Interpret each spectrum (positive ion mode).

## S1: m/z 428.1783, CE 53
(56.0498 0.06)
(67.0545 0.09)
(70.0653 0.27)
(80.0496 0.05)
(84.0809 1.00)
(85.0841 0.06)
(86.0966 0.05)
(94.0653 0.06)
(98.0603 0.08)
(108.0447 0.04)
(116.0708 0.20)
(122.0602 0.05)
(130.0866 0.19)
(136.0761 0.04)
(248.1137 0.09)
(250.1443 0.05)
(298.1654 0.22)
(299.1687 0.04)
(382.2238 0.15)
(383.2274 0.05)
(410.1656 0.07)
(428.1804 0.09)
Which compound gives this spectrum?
Candidate ion formulas, none certain: C16H30NO12+ 0.54. Under C16H30NO12+: fragments: 410.1656 C16H28NO11+, 298.1654 C15H24NO5+, 250.1443 C14H20NO3+, 248.1137 C10H18NO6+, 136.0761 C8H10NO+, 130.0866 C6H12NO2+, 122.0602 C7H8NO+, 116.0708 C5H10NO2+, 108.0447 C6H6NO+, 98.0603 C5H8NO+, 94.0653 C6H8N+, 86.0966 C5H12N+, 84.0809 C5H10N+, 80.0496 C5H6N+, 70.0653 C4H8N+, 67.0545 C5H7+, 56.0498 C3H6N+. The spectrum may be mixed. Retention time: 16.2 min.

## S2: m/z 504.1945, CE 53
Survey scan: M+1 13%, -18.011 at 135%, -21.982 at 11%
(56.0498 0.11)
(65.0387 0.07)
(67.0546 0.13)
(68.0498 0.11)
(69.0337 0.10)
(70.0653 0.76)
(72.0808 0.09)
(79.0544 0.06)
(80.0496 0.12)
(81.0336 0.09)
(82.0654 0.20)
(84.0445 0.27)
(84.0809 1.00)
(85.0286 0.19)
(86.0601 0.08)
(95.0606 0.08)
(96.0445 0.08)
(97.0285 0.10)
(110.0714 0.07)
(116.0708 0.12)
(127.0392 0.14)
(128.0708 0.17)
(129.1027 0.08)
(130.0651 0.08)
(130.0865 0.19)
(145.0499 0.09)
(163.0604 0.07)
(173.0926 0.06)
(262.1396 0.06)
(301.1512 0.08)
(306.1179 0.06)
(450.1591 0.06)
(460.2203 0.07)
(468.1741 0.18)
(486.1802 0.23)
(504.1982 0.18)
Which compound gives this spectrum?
Candidate ion formulas, none certain: C18H34NO15+ 0.57; C19H30N5O11+ 0.26; C29H31NO5P+ 0.15. Under C18H34NO15+: assigned ions: 306.1179 C12H20NO8+, 163.0604 C6H11O5+, 145.0499 C6H9O4+, 130.0865 C6H12NO2+, 130.0651 C9H8N+, 128.0708 C6H10NO2+, 127.0392 C6H7O3+, 116.0708 C5H10NO2+, 97.0285 C5H5O2+, 96.0445 C5H6NO+, 86.0601 C4H8NO+, 85.0286 C4H5O2+, 84.0809 C5H10N+, 84.0445 C4H6NO+, 82.0654 C5H8N+, 81.0336 C5H5O+, 80.0496 C5H6N+, 79.0544 C6H7+, 72.0808 C4H10N+, 70.0653 C4H8N+, 69.0337 C4H5O+, 68.0498 C4H6N+, 67.0546 C5H7+, 65.0387 C5H5+, 56.0498 C3H6N+. Precursor loses 2 H2O to 468.1741. Retention time: 16.3 min.

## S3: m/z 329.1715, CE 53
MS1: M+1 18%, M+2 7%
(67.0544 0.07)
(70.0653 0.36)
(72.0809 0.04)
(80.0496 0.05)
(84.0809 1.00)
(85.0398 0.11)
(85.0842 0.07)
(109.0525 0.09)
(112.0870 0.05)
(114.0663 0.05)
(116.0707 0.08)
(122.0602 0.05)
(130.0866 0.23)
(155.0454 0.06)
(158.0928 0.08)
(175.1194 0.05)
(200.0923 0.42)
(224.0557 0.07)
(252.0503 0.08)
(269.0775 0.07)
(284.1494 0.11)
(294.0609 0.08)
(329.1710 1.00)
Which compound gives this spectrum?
Candidate ion formulas, none certain: C15H25N2O6+ 0.61. Top candidate: [M+H]+ of C15H24N2O6. Under C15H25N2O6+: fragments: 284.1494 C14H22NO5+, 200.0923 C9H14NO4+, 155.0454 C6H7N2O3+, 130.0866 C6H12NO2+, 122.0602 C7H8NO+, 116.0707 C5H10NO2+, 85.0398 C3H5N2O+, 84.0809 C5H10N+, 80.0496 C5H6N+, 72.0809 C4H10N+, 70.0653 C4H8N+, 67.0544 C5H7+. Precursor loses CH3NO to 284.1494. Retention time: 16.4 min.

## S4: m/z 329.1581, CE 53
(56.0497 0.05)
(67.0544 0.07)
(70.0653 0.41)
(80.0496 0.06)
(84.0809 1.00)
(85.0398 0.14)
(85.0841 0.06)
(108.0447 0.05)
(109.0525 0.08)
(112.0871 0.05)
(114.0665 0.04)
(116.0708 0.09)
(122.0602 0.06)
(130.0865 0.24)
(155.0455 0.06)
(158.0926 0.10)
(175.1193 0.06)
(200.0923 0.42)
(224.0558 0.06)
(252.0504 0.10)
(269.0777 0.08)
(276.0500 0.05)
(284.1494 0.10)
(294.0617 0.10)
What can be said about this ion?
Low-mass fragments fit 158.0926 C6H12N3O2+, 155.0455 C6H7N2O3+, 130.0865 C6H12NO2+, 122.0602 C7H8NO+, 116.0708 C5H10NO2+, 112.0871 C5H10N3+, 108.0447 C6H6NO+, 85.0398 C3H5N2O+, 84.0809 C5H10N+, 80.0496 C5H6N+, 70.0653 C4H8N+, 67.0544 C5H7+, 56.0497 C3H6N+. The spectrum may be mixed. Retention time: 16.4 min.

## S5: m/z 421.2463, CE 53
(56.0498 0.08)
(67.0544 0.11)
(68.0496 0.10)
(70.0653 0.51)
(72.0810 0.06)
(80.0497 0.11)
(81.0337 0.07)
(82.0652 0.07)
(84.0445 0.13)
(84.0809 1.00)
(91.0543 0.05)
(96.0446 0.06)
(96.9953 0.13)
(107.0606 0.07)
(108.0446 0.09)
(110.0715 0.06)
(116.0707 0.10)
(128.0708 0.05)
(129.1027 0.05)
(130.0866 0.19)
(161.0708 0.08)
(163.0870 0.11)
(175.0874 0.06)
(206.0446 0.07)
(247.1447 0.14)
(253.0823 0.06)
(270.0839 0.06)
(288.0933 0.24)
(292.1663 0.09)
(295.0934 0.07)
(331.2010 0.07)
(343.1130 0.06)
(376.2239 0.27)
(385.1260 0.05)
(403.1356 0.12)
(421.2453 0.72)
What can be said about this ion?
Low-mass fragments fit 130.0866 C6H12NO2+, 129.1027 C6H13N2O+, 128.0708 C6H10NO2+, 116.0707 C5H10NO2+, 110.0715 C5H8N3+, 108.0446 C6H6NO+, 107.0606 C6H7N2+, 96.0446 C5H6NO+, 91.0543 C7H7+, 84.0809 C5H10N+, 84.0445 C4H6NO+, 82.0652 C5H8N+, 81.0337 C5H5O+, 80.0497 C5H6N+, 72.0810 C4H10N+, 70.0653 C4H8N+, 68.0496 C4H6N+, 67.0544 C5H7+, 56.0498 C3H6N+. The spectrum may be mixed. Retention time: 16.4 min.

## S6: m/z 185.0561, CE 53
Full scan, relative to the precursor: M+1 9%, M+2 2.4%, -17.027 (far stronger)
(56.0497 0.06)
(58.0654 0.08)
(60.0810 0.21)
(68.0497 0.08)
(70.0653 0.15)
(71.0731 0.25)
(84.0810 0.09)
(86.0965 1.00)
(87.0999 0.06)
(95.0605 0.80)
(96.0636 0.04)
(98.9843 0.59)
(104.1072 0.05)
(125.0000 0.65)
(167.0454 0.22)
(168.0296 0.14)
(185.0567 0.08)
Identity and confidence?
Ion formula probably C7H9N2O4+. Retention time: 16.4 min.

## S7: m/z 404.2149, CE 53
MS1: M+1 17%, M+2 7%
(56.0498 0.05) C3H6N+
(67.0545 0.03) C5H7+
(68.0497 0.04) C4H6N+
(69.0339 0.03) C4H5O+
(69.0449 0.02) C3H5N2+
(70.0653 0.26) C4H8N+
(72.0809 0.03) C4H10N+
(80.0496 0.04) C5H6N+
(81.0336 0.02) C5H5O+
(81.0449 0.03) C4H5N2+
(82.0653 0.04) C5H8N+
(84.0445 0.06) C4H6NO+
(84.0809 0.40) C5H10N+
(85.0843 0.02)
(95.0604 0.03) C5H7N2+
(96.0447 0.02) C5H6NO+
(102.0550 0.02) C4H8NO2+
(110.0713 0.03) C5H8N3+
(116.0708 0.04) C5H10NO2+
(122.0714 0.02) C6H8N3+
(129.1026 0.03) C6H13N2O+
(130.0866 0.10) C6H12NO2+
(132.0771 0.03) C4H10N3O2+
(137.0824 0.05) C6H9N4+
(147.1132 0.03) C6H15N2O2+
(168.0773 0.05) C7H10N3O2+
(170.0568 0.03) C6H8N3O3+
(175.1194 0.02) C6H15N4O2+
(213.1224 0.03)
(240.0973 0.04) C10H14N3O4+
(258.1087 0.30) C10H16N3O5+
(259.1105 0.03)
(275.1348 0.03) C10H19N4O5+
(359.1928 0.49) C15H27N4O6+ loss of CH3NO
(360.1953 0.10)
(404.2155 1.00) C16H30N5O7+ precursor
What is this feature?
Ion formula probably C16H30N5O7+. The call may need more than this one scan. Retention time: 16.4 min.

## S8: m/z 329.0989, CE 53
(56.0497 0.06) C3H6N+
(65.0388 0.06) C5H5+
(67.0544 0.08) C5H7+
(68.0497 0.07) C4H6N+
(70.0653 0.69) C4H8N+
(72.0809 0.06) C4H10N+
(80.0496 0.14) C5H6N+
(82.0653 0.07) C5H8N+
(84.0809 1.00) C5H10N+
(85.0398 0.21) C3H5N2O+
(85.0843 0.06)
(95.0604 0.06) C5H7N2+
(106.0652 0.06) C7H8N+
(108.0445 0.09) C6H6NO+
(109.0526 0.07)
(112.0869 0.08)
(116.0708 0.18) C5H10NO2+
(120.0444 0.06) C7H6NO+
(122.0602 0.06) C7H8NO+
(130.0865 0.21) C6H12NO2+
(134.0603 0.06) C8H8NO+
(155.0454 0.11) C6H7N2O3+
(158.0928 0.14)
(175.1193 0.09)
(200.0922 0.31) C9H14NO4+
(208.0608 0.08) C10H10NO4+
(224.0558 0.30) C10H10NO5+
(226.0713 0.12) C10H12NO5+
(251.0668 0.11) C11H11N2O5+ loss of C2H6O3
(252.0504 0.42) C11H10NO6+ loss of C2H7NO2
(253.0540 0.07)
(266.0663 0.12) C12H12NO6+ loss of CH5NO2
(269.0775 0.30) C11H13N2O6+ loss of C2H4O2
(276.0506 0.21) C13H10NO6+ loss of 2 H2O + NH3
(294.0610 0.40) C13H12NO7+ loss of H2O + NH3
(295.0645 0.06)
What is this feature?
Ion formula probably C13H17N2O8+. The spectrum may be mixed. Retention time: 16.4 min.

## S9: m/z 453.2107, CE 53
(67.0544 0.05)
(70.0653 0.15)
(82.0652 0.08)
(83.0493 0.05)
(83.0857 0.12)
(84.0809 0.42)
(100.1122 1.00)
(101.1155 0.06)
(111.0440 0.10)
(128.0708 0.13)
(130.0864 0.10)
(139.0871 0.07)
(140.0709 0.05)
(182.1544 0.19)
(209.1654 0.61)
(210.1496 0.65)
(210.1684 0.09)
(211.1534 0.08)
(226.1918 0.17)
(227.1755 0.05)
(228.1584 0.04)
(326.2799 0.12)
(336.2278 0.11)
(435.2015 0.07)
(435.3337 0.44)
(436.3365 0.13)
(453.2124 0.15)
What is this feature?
Low-mass fragments fit 139.0871 C7H11N2O+, 130.0864 C6H12NO2+, 128.0708 C6H10NO2+, 111.0440 C6H7O2+, 100.1122 C6H14N+, 84.0809 C5H10N+, 83.0857 C6H11+, 82.0652 C5H8N+, 70.0653 C4H8N+, 67.0544 C5H7+. The spectrum may be mixed. Retention time: 16.4 min.

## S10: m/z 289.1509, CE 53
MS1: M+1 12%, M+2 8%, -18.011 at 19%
(58.0655 0.04) C3H8N+
(60.0560 0.04)
(68.0496 0.05) C4H6N+
(69.0337 0.05) C4H5O+
(70.0653 0.94) C4H8N+
(84.0809 0.10) C5H10N+
(86.0602 0.04) C4H8NO+
(96.9953 0.61)
(115.0058 0.04)
(116.0708 0.18) C5H10NO2+
(168.0694 0.09)
(174.0878 0.26) C6H12N3O3+
(175.1195 0.04) C6H15N4O2+
(200.9891 0.05)
(226.1192 0.13) C10H16N3O3+ loss of CH5NO2
(244.1297 0.06) C10H18N3O4+ loss of CH3NO
(270.0828 0.26)
(271.0858 0.04)
(272.0808 0.04)
(272.1231 0.05)
(289.1509 1.00) C11H21N4O5+ precursor
What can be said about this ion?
[M+H]+ of C11H20N4O5; a weak lead is NC(CCCN=C1NC(=O)C(CC(O)CO)N1)C(=O)O or something close to it. Retention time: 16.5 min.
Structure candidates for C11H20N4O5 [M+H]+, most likely first: NC(CCCN=C1NC(=O)C(CC(O)CO)N1)C(=O)O (0.30); CC1(C(O)CO)NC(=NCCCC(N)C(=O)O)NC1=O (0.05); not listed (0.65)

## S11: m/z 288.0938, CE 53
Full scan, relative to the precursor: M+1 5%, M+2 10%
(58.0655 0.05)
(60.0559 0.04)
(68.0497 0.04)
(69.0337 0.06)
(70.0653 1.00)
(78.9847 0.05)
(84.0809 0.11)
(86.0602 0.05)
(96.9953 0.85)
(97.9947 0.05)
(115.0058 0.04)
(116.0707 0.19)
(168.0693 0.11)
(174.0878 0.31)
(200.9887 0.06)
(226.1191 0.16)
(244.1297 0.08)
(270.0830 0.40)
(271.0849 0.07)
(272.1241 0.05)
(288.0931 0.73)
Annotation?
Precursor loses H2O to 270.0830. Low-mass fragments fit 174.0878 C6H12N3O3+, 116.0707 C5H10NO2+, 84.0809 C5H10N+, 70.0653 C4H8N+, 69.0337 C4H5O+, 58.0655 C3H8N+. Retention time: 16.5 min.

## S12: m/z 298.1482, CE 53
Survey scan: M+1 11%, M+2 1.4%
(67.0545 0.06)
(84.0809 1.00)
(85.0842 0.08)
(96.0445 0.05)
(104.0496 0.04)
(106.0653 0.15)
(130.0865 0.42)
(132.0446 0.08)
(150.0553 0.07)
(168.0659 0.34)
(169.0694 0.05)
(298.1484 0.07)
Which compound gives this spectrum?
Candidate ion formulas, none certain: C15H24NO3S+ 0.19. Low-mass fragments fit 168.0659 C8H10NO3+, 130.0865 C6H12NO2+, 106.0653 C7H8N+, 96.0445 C5H6NO+, 84.0809 C5H10N+, 67.0545 C5H7+. Retention time: 16.5 min.

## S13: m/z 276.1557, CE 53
(56.0498 0.07) C3H6N+
(57.0450 0.36) C2H5N2+
(68.0497 0.06) C4H6N+
(68.9973 0.23) C3HO2+
(69.0336 0.12) C4H5O+
(70.0653 0.30) C4H8N+
(71.0130 0.08) C3H3O2+
(74.0714 1.00)
(80.0496 0.10) C5H6N+
(81.0336 0.07) C5H5O+
(82.0652 0.11) C5H8N+
(84.0445 0.24) C4H6NO+
(84.0809 0.96) C5H10N+
(88.0394 0.17) C3H6NO2+
(95.0129 0.10) C5H3O2+
(97.0284 0.07) C5H5O2+
(99.0554 0.07) C4H7N2O+
(114.0664 0.15) C4H8N3O+
(124.0872 0.15) C6H10N3+
(129.1026 0.21) C6H13N2O+
(130.0866 0.29) C6H12NO2+
(137.0236 0.09) C7H5O3+
(147.1131 0.22) C6H15N2O2+
(154.0507 0.06)
(155.0344 0.11)
(172.0970 0.07) C8H14NO3+
(185.0449 0.08)
(186.0878 0.95) C7H12N3O3+ loss of C4H10O2
(187.0916 0.07)
(210.0878 0.10) C9H12N3O3+ loss of C2H10O2
(214.1198 0.08) C9H16N3O3+ loss of C2H6O2
(232.1298 0.35) C9H18N3O4+ loss of C2H4O
(234.1856 0.14)
(240.0984 0.15)
(258.1087 0.49)
(258.1449 0.22) C11H20N3O4+ loss of H2O
What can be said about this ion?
Ion formula probably C11H22N3O5+. The spectrum may be mixed. Retention time: 16.5 min.
Structure candidates for C11H21N3O5 [M+H]+, most likely first: gamma-Glutamyllysine, NCCCCC(NC(=O)CCC(N)C(=O)O)C(=O)O (0.19); lysylglutamic acid, NCCCCC(N)C(=O)NC(CCC(=O)O)C(=O)O (0.12); NC(CCCCNC(=O)CCC(N)C(=O)O)C(=O)O (0.08); H-Glu-Lys-OH, NCCCCC(NC(=O)C(N)CCC(=O)O)C(=O)O (0.05); not listed (0.56)

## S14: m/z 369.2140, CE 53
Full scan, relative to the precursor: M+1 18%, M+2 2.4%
(56.0497 0.04) C3H6N+
(65.0388 0.02) C5H5+
(67.0544 0.06) C5H7+
(70.0653 0.05) C4H8N+
(84.0809 0.55) C5H10N+
(85.0843 0.02)
(86.0966 0.04) C5H12N+
(96.0445 0.03) C5H6NO+
(110.0482 0.03)
(110.0601 0.11) C6H8NO+
(111.0555 0.09) C5H7N2O+
(123.0556 0.03) C6H7N2O+
(130.0865 0.11) C6H12NO2+
(149.0712 0.07) C8H9N2O+
(177.1027 0.10) C10H13N2O+
(195.1133 0.06) C10H15N2O2+
(240.1346 0.08) C11H18N3O3+
(242.1026 0.11) C11H16NO5+
(261.1602 0.06) C15H21N2O2+
(279.1704 0.04) C15H23N2O3+ loss of C2H6N2O2
(280.2028 0.03) C15H26N3O2+ loss of C2H3NO3
(306.1815 0.12) C16H24N3O3+ loss of CH5NO2
(307.1874 0.03)
(324.1920 0.27) C16H26N3O4+ loss of CH3NO
(325.1951 0.07)
(369.2136 1.00) C17H29N4O5+ precursor
Identity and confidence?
Ion formula probably C17H29N4O5+. Retention time: 16.5 min.

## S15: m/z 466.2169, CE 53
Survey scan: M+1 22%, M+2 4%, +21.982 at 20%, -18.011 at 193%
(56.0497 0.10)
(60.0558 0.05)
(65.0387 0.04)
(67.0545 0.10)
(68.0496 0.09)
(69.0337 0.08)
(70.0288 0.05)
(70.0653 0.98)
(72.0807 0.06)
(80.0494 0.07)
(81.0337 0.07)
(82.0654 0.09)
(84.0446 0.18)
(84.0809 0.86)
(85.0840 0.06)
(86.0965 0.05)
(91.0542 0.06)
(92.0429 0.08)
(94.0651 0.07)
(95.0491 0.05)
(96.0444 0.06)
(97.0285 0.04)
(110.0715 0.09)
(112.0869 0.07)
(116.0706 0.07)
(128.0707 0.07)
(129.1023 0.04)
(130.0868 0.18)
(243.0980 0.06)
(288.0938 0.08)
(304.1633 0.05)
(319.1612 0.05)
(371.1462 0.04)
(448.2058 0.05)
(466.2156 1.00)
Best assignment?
Candidate ion formulas, none certain: C26H32N3O3S+ 0.77. Top candidate: [M+H]+ of C26H31N3O3S. Under C26H32N3O3S+: fragment formulas: 448.2058 C26H30N3O2S+, 371.1462 C25H23OS+, 130.0868 C6H12NO2+, 129.1023 C6H13N2O+, 128.0707 C6H10NO2+, 116.0706 C5H10NO2+, 112.0869 C5H10N3+, 110.0715 C5H8N3+, 97.0285 C5H5O2+, 96.0444 C5H6NO+, 95.0491 C6H7O+, 94.0651 C6H8N+, 91.0542 C7H7+, 86.0965 C5H12N+, 84.0809 C5H10N+, 84.0446 C4H6NO+, 82.0654 C5H8N+, 81.0337 C5H5O+, 80.0494 C5H6N+, 72.0807 C4H10N+, 70.0653 C4H8N+, 70.0288 C3H4NO+, 69.0337 C4H5O+, 68.0496 C4H6N+, 67.0545 C5H7+, 65.0387 C5H5+, 56.0497 C3H6N+. Retention time: 16.5 min.

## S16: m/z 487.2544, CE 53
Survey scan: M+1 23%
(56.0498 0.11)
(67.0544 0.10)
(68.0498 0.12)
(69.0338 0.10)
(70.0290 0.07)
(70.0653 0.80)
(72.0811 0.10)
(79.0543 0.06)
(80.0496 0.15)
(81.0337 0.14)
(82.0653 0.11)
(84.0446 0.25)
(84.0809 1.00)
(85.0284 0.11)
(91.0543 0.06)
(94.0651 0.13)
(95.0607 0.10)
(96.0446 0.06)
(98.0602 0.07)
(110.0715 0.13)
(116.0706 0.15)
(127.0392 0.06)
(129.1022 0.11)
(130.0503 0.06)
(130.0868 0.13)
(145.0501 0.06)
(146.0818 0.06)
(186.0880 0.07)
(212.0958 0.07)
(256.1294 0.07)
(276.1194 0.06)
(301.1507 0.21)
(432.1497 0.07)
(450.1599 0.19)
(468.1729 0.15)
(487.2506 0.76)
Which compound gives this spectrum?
Low-mass fragments fit 146.0818 C6H12NO3+, 145.0501 C6H9O4+, 130.0868 C6H12NO2+, 130.0503 C5H8NO3+, 129.1022 C6H13N2O+, 127.0392 C6H7O3+, 116.0706 C5H10NO2+, 110.0715 C5H8N3+, 98.0602 C5H8NO+, 96.0446 C5H6NO+, 95.0607 C5H7N2+, 94.0651 C6H8N+, 91.0543 C7H7+, 85.0284 C4H5O2+, 84.0809 C5H10N+, 84.0446 C4H6NO+, 82.0653 C5H8N+, 81.0337 C5H5O+, 80.0496 C5H6N+, 79.0543 C6H7+, 72.0811 C4H10N+, 70.0653 C4H8N+, 70.0290 C3H4NO+, 69.0338 C4H5O+, 68.0498 C4H6N+, 67.0544 C5H7+, 56.0498 C3H6N+. Retention time: 16.5 min.

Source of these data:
Organism listed for the study: Mus musculus
MS platform: Thermo Q Exactive Orbitrap
Sample metadata: chromatography: HILIC; Merck SeQuant ZIC-pHILIC (150 x 2.1mm,5um); material: Feces
Dataset: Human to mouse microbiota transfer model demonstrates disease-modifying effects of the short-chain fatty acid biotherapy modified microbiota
